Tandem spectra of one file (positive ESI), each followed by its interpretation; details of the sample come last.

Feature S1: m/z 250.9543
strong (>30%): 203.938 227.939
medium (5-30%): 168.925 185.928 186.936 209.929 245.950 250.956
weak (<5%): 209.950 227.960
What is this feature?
Likely inorganic or metal-containing ion. Estimated probability 0.80. Observed at 3.9 min.

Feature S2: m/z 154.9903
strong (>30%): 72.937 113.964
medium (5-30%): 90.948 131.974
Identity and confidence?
Likely inorganic or metal-containing ion. Estimated probability 0.80. Observed at 4.3 min.

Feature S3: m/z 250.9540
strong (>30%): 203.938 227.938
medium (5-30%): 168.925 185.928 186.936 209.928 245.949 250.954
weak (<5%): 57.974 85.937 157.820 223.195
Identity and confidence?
Likely inorganic or metal-containing ion. Estimated probability 0.80. Observed at 4.2 min.

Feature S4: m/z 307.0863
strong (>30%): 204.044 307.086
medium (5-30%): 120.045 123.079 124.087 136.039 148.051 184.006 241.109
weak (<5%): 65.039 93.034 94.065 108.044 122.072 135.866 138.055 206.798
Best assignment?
Likely Cc1cc(C)nc(NS(=O)(=O)c2ccc(NC=O)cc2)n1 (C13H14N4O3S, [M+H]+). Estimated probability 0.73. Observed at 4.1 min.
Chance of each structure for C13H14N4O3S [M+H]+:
- 0.73 Cc1cc(C)nc(NS(=O)(=O)c2ccc(NC=O)cc2)n1
- 0.27 something else
Annotated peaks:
- 65.039: C5H5+
- 93.034: C6H5O+
- 108.044: C6H6NO+ loss of C7H9N3O2S
- 120.045: C7H6NO+ (piece *c1ccc(NC=O)cc1)
- 122.072: C6H8N3+ (piece *Nc1nc(C)cc(C)n1)
- 123.079: C6H9N3+•
- 124.087: C6H10N3+ (piece *Nc1nc(C)cc(C)n1)
- 136.039: C7H6NO2+ loss of C6H9N3OS
- 138.055: C7H8NO2+ loss of C6H7N3OS
- 148.051: C7H6N3O+ loss of C6H9NO2S
- 184.006: C7H6NO3S+ (piece *S(=O)(=O)c1ccc(NC=O)cc1)
- 204.044: C6H10N3O3S+ loss of C7H5N
- 241.109: C13H13N4O+ loss of H2O2S
- 307.086: precursor

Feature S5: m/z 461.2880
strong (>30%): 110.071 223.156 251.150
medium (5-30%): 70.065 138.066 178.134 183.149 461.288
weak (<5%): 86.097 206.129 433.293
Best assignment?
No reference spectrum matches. No confident formula. Observed at 4.0 min.

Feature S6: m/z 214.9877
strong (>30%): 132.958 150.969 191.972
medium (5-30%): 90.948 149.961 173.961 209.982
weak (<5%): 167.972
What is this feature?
Likely inorganic or metal-containing ion. Estimated probability 0.80. Observed at 3.8 min.

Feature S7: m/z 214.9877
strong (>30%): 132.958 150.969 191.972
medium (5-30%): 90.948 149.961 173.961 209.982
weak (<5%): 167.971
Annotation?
Likely inorganic or metal-containing ion. Estimated probability 0.80. Observed at 4.3 min.

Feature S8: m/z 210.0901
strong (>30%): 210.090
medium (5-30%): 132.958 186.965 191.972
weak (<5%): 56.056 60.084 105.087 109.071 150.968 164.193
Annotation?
Likely inorganic or metal-containing ion. A better scan would help confirm this. Estimated probability 0.78. Observed at 4.3 min.

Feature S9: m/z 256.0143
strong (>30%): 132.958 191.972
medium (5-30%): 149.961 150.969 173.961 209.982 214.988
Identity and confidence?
Likely inorganic or metal-containing ion. Estimated probability 0.80. Observed at 3.6 min.

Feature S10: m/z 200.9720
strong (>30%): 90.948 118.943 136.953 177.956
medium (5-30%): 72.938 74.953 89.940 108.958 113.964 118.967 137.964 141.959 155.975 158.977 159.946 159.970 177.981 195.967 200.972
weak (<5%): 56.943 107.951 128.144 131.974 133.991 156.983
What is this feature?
Likely inorganic or metal-containing ion. Estimated probability 0.80. Observed at 3.9 min.

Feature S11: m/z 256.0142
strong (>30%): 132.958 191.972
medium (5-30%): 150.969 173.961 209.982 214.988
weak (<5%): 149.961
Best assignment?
Likely inorganic or metal-containing ion. Estimated probability 0.80. Observed at 4.0 min.

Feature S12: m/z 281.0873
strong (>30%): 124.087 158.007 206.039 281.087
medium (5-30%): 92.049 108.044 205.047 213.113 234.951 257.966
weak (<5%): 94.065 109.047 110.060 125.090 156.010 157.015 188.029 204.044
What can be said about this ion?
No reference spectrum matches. No confident formula. Observed at 3.8 min.

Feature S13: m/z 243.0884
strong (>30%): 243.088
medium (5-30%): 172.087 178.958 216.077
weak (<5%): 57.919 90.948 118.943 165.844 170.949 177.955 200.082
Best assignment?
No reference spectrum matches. No confident formula. Precursor loses HCN to 216.077, HNCO to 200.082. Observed at 4.4 min.

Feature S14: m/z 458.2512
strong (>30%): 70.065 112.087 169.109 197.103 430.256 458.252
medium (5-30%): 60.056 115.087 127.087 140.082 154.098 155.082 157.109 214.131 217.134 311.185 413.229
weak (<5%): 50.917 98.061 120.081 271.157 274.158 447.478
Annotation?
Best ion formula, uncertain: C22H32N7O4+. Estimated probability 0.80. Observed at 4.5 min.
Chance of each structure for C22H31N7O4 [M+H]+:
- 0.08 N=C(N)NCCCC1NC(=O)CNC(=O)C2CCCN2C(=O)C(Cc2ccccc2)NC1=O (in silico)
- 0.04 N=C(N)NCCCC1NC(=O)C(Cc2ccccc2)NC(=O)C2CCCN2C(=O)CNC1=O (in silico)
- 0.88 something else
Annotated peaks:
- 70.065: C4H8N+
- 112.087: C5H10N3+
- 115.087: C5H11N2O+
- 127.087: C6H11N2O+
- 140.082: C6H10N3O+
- 154.098: C7H12N3O+
- 155.082: C7H11N2O2+
- 157.109: C6H13N4O+
- 169.109: C7H13N4O+
- 197.103: C8H13N4O2+
- 217.134: C13H17N2O+
- 413.229: C21H29N6O3+ loss of CH3NO
- 430.256: C21H32N7O3+ loss of CO
- 458.252: precursor

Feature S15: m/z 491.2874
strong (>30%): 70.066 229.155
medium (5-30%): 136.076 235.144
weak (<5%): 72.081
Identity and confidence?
Best ion formula, uncertain: C25H39N4O6+. Estimated probability 0.89. Observed at 4.2 min.
Annotated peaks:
- 70.066: C4H8N+
- 136.076: C8H10NO+
- 229.155: C11H21N2O3+
- 235.144: C13H19N2O2+

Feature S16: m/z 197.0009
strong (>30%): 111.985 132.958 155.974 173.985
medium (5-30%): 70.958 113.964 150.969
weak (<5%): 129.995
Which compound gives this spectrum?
Likely inorganic or metal-containing ion. Estimated probability 0.80. Observed at 4.4 min.

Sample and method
Organism: Adlercreutzia equolifaciens
Acquired on: Q Exactive
Study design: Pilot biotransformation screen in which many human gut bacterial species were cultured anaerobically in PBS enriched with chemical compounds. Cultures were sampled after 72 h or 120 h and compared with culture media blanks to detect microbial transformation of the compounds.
This injection: material: bacterial culture; medium: PBS 1x enriched with chemical compounds; extract: methanol-water 1:1; setting: anaerobic; method: reverse phase C18, positive mode, Q Exactive; time: 72 h
Title: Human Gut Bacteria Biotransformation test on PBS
